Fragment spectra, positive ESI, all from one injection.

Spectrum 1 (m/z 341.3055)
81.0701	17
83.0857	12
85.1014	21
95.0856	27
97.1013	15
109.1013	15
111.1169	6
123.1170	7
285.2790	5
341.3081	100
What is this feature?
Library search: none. Candidate ion formulas, none certain: C21H41O3+ (98% of fragment height). Assuming C21H41O3+: fragments: 285.2790 C18H37O2+, 123.1170 C9H15+, 111.1169 C8H15+, 109.1013 C8H13+, 97.1013 C7H13+, 95.0856 C7H11+, 85.1014 C6H13+, 83.0857 C6H11+, 81.0701 C6H9+. RT 410 s.

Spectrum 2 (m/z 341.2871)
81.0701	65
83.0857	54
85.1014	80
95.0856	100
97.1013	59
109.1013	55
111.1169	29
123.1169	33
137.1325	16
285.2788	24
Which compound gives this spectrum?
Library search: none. No confident formula. By mass alone: 137.1325 C10H17+, 123.1169 C9H15+, 111.1169 C8H15+, 109.1013 C8H13+, 97.1013 C7H13+, 95.0856 C7H11+, 85.1014 C6H13+, 83.0857 C6H11+, 81.0701 C6H9+. RT 411 s.

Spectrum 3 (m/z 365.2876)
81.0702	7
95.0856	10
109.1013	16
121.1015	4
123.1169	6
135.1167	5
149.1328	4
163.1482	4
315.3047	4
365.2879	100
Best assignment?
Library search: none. Candidate ion formulas, none certain: C19H41O6+ (92% of fragment height). By mass alone: 163.1482 C12H19+, 149.1328 C11H17+, 135.1167 C10H15+, 123.1169 C9H15+, 121.1015 C9H13+, 109.1013 C8H13+, 95.0856 C7H11+, 81.0702 C6H9+. RT 411 s.

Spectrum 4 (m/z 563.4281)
247.1668	3
283.1880	25 <C14H28NaO4+>
339.2508	100 <C18H36NaO4+>
519.3845	12
563.4278	61 <precursor>
Annotation?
Tentative composition C32H60NaO6+. Estimated probability 0.67. RT 412 s.

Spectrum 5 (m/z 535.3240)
81.0701	8 <C6H9+>
83.0855	4 <C6H11+>
85.1012	6 <C6H13+>
95.0855	12 <C7H11+>
109.1012	6 <C8H13+>
123.1167	4 <C9H15+>
147.1171	2
223.0580	17 <C9H12NaO5+>
313.2732	51 <C19H37O3+>
535.3224	100 <precursor>
What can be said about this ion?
Tentative composition C28H48NaO8+. Another ion of the same compound would help confirm this. Estimated probability 0.56. RT 416 s.

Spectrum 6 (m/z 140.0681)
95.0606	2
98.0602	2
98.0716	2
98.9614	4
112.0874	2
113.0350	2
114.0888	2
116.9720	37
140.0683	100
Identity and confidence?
Reads as inorganic or metal-containing ion. This scan alone may not settle the call. Estimated probability 0.78. RT 424 s.

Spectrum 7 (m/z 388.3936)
91.0543	33 <C7H7+>
296.3308	24 <C20H42N+ (C7H8 lost)>
343.3037	2
388.3941	100 <precursor>
What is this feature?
[M]+ of C27H50N; a weak lead is N-Benzyldimethylstearyl ammonium, CCCCCCCCCCCCCCCCCC[N+](C)(C)Cc1ccccc1 or something close to it. Estimated probability 0.60. RT 427 s.
Structure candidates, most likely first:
- N-Benzyldimethylstearyl ammonium, CCCCCCCCCCCCCCCCCC[N+](C)(C)Cc1ccccc1 as [M]+: 0.60
- N-benzyl-18-methylnonadecan-1-amine, CC(C)CCCCCCCCCCCCCCCCCNCc1ccccc1 as [M+H]+: 0.07
- benzyl-dimethyl-octadecan-3-ylazanium, CCCCCCCCCCCCCCCC(CC)[N+](C)(C)Cc1ccccc1 as [M]+: 0.03
- none of these: 0.30

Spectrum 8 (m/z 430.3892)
81.0702	28 <C6H9+>
95.0855	36 <C7H11+>
109.1012	35 <C8H13+>
123.9644	100
125.0962	31 <C8H13O+>
146.9805	38
171.1017	89 <C9H15O3+>
363.3267	47 <C24H43O2+ (CH9NO2 lost)>
381.3361	71 <C24H45O3+ (CH7NO lost)>
389.2853	80
What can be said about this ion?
C25H52NO4+; most likely C25H48O4 as [M+NH4]+. No structure assigned. This scan alone may not settle the call. Estimated probability 0.88. RT 427 s.

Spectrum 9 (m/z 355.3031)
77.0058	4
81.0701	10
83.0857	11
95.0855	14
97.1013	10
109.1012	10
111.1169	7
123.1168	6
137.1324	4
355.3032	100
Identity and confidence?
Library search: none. Candidate ion formulas, none certain: C22H43OS+ (96% of fragment height). By mass alone: 137.1324 C10H17+, 123.1168 C9H15+, 111.1169 C8H15+, 109.1012 C8H13+, 97.1013 C7H13+, 95.0855 C7H11+, 83.0857 C6H11+, 81.0701 C6H9+. RT 428 s.

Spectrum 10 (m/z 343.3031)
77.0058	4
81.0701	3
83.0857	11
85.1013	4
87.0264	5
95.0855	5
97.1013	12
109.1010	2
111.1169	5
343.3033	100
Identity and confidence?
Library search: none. Candidate ion formulas, none certain: C21H43OS+ (97% of fragment height). By mass alone: 111.1169 C8H15+, 109.1010 C8H13+, 97.1013 C7H13+, 95.0855 C7H11+, 85.1013 C6H13+, 83.0857 C6H11+, 81.0701 C6H9+. RT 428 s.

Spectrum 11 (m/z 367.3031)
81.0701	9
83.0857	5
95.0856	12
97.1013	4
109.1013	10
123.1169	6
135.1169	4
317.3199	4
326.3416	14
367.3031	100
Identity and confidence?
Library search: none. No confident formula. By mass alone: 135.1169 C10H15+, 123.1169 C9H15+, 109.1013 C8H13+, 97.1013 C7H13+, 95.0856 C7H11+, 83.0857 C6H11+, 81.0701 C6H9+. RT 429 s.

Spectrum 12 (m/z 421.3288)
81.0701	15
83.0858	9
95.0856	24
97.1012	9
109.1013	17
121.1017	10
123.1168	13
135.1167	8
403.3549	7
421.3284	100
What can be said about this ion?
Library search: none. Candidate ion formulas, none certain: C26H45O4+ (92% of fragment height). By mass alone: 135.1167 C10H15+, 123.1168 C9H15+, 121.1017 C9H13+, 109.1013 C8H13+, 97.1012 C7H13+, 95.0856 C7H11+, 83.0858 C6H11+, 81.0701 C6H9+. RT 432 s.

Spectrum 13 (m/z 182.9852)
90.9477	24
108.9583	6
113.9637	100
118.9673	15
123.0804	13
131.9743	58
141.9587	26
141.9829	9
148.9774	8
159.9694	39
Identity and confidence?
Reads as inorganic or metal-containing ion. Estimated probability 0.80. RT 434 s.

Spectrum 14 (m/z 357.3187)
77.0059	3 <C2H5OS+>
81.0700	3 <C6H9+>
83.0857	12 <C6H11+>
85.1013	7 <C6H13+>
87.0263	3 <C4H7S+>
95.0854	4 <C7H11+>
97.1013	11 <C7H13+>
109.1013	3 <C8H13+>
111.1170	6 <C8H15+>
357.3191	100 <precursor>
Which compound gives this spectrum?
Tentative composition C22H45OS+. Estimated probability 0.59. RT 435 s.

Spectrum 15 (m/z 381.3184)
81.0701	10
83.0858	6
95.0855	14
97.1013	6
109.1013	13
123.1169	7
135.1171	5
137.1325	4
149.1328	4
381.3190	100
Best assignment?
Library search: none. Candidate ion formulas, none certain: C24H45OS+ (100% of fragment height). By mass alone: 149.1328 C11H17+, 137.1325 C10H17+, 135.1171 C10H15+, 123.1169 C9H15+, 109.1013 C8H13+, 97.1013 C7H13+, 95.0855 C7H11+, 83.0858 C6H11+, 81.0701 C6H9+. RT 437 s.

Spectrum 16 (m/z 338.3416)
81.0701	31 <C6H9+>
83.0857	53 <C6H11+>
95.0855	35 <C7H11+>
97.1012	51 <C7H13+>
109.1012	25 <C8H13+>
111.1168	24 <C8H15+>
135.1168	28 <C10H15+>
303.3043	34 <C22H39+ (H2O + NH3 lost)>
321.3151	42 <C22H41O+ (NH3 lost)>
338.3416	100 <precursor>
Which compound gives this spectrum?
C22H44NO+; most likely C22H43NO as [M+H]+. No structure assigned. Estimated probability 0.98. RT 438 s.

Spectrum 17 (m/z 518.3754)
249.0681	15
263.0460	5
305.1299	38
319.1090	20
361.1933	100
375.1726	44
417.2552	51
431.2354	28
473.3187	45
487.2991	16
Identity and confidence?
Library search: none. Candidate ion formulas, none certain: C31H53NO3P+ (63% of fragment height). Precursor loses C2H7N to 473.3187. RT 440 s.

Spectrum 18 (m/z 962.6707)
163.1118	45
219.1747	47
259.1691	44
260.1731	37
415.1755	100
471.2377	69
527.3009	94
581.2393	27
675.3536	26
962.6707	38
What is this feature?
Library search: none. No confident formula. By mass alone: 163.1118 C11H15O+. RT 449 s.

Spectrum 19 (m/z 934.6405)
83.0492	24 <C5H7O+>
107.0491	28 <C7H7O+ hydroxybenzyl>
149.0597	23 <C9H9O2+>
163.1117	60 <C11H15O+>
219.1744	57 <C15H23O+ from *Cc1cc(C(C)(C)C)c(O)c(C(C)(C)C)c1>
415.1750	100 <C23H27O7+>
471.2377	71 <C27H35O7+>
527.2999	68 <C31H43O7+>
563.2273	23
581.2379	18 <C32H37O10+>
What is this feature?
Likely CC(C)(C)c1cc(CCC(=O)OCC(CO)(COC(=O)CCc2cc(C(C)(C)C)c(O)c(C(C)(C)C)c2)COC(=O)CCc2cc(C(C)(C)C)c(O)c(C(C)(C)C)c2)cc(C(C)(C)C)c1O (C56H84O10, [M+NH4]+). Estimated probability 0.75. RT 450 s.
Structure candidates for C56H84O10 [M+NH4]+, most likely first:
- CC(C)(C)c1cc(CCC(=O)OCC(CO)(COC(=O)CCc2cc(C(C)(C)C)c(O)c(C(C)(C)C)c2)COC(=O)CCc2cc(C(C)(C)C)c(O)c(C(C)(C)C)c2)cc(C(C)(C)C)c1O: 0.75
- none of these: 0.25

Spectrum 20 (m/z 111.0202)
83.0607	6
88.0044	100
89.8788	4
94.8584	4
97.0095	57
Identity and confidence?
C2H8O3P+; most likely C2H7O3P as [M+H]+. No structure assigned. Much of the strong signal is not assigned to this ion. RT 452 s.

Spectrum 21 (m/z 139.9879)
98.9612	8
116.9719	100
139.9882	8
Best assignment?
Reads as inorganic or metal-containing ion. Estimated probability 0.65. RT 454 s.

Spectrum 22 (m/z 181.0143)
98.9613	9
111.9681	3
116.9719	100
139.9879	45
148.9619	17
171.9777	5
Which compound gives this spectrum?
Reads as inorganic or metal-containing ion. Estimated probability 0.80. RT 459 s.

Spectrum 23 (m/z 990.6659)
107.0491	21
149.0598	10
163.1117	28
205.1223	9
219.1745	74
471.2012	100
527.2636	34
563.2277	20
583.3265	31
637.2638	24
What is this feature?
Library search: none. No confident formula. By mass alone: 163.1117 C11H15O+, 107.0491 C7H7O+. RT 461 s.

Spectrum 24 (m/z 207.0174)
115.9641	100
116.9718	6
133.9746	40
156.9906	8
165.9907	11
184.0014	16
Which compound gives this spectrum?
Reads as inorganic or metal-containing ion. This scan alone may not settle the call. Estimated probability 0.78. RT 465 s.

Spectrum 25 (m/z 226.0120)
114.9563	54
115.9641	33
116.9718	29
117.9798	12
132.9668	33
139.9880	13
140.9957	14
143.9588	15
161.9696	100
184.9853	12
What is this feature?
Reads as inorganic or metal-containing ion. Estimated probability 0.80. RT 470 s.

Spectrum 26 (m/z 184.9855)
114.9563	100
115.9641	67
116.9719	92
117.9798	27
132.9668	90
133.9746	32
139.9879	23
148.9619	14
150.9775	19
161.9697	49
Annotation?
Reads as inorganic or metal-containing ion. Estimated probability 0.80. RT 477 s.

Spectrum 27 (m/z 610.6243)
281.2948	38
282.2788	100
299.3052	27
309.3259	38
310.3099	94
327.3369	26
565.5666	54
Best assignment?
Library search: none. Candidate ion formulas, none certain: C38H80N3O2+ (100% of fragment height). The first would be C38H79N3O2 as [M+H]+. Assuming C38H80N3O2+: peaks explained: 565.5666 C36H73N2O2+, 327.3369 C20H43N2O+, 310.3099 C20H40NO+, 309.3259 C20H41N2+, 299.3052 C18H39N2O+, 282.2788 C18H36NO+, 281.2948 C18H37N2+. Precursor loses C2H7N to 565.5666. RT 479 s.

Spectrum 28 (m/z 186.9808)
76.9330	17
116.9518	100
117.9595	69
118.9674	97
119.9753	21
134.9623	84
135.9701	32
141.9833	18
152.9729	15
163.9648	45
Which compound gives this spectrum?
Reads as inorganic or metal-containing ion. Estimated probability 0.80. RT 492 s.

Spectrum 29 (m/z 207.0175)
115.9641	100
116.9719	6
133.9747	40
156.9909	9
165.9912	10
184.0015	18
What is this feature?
Reads as inorganic or metal-containing ion. This scan alone may not settle the call. Estimated probability 0.78. RT 493 s.

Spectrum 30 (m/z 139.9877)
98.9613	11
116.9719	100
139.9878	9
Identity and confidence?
Reads as inorganic or metal-containing ion. Estimated probability 0.80. RT 497 s.

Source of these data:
Sample origin: Homo sapiens
MS platform: Q Exactive
Method: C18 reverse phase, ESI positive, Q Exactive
Material: tooth powder
Clinical group: no disease reported
Extract: methanol-water (1:1)
Study: phase2 1000 teeth
Repository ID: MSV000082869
